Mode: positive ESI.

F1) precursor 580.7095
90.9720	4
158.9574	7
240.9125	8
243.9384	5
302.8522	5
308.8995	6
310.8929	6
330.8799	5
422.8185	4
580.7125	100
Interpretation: Reads as inorganic or metal-containing ion. tR 9.6 min.

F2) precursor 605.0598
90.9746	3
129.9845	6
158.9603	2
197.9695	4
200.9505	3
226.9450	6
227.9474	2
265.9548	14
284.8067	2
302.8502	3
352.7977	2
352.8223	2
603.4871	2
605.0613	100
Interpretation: Reads as inorganic or metal-containing ion. tR 10.1 min.

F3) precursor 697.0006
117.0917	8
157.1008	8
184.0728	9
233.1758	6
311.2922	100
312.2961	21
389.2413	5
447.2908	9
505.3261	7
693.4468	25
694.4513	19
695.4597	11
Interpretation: Low-mass fragments fit 157.1008 C12H13+, 117.0917 C6H13O2+. tR 8.9 min.

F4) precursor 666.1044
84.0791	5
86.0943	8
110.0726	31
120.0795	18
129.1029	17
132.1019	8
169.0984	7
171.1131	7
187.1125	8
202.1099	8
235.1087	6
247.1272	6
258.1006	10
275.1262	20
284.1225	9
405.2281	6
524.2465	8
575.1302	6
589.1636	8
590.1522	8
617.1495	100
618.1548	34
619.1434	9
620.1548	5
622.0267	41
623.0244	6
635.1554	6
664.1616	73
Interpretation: Low-mass fragments fit 171.1131 C8H15N2O2+, 132.1019 C6H14NO2+, 129.1029 C6H13N2O+. tR 4.3 min.

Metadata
Sample origin: Mus musculus
Instrument: impact
Preparation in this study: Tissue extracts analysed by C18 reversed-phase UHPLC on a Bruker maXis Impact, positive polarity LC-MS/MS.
Sample: method: C18 RP-UHPLC positive maXis Impact; material: vagina; treatment: GBS colonization
Repository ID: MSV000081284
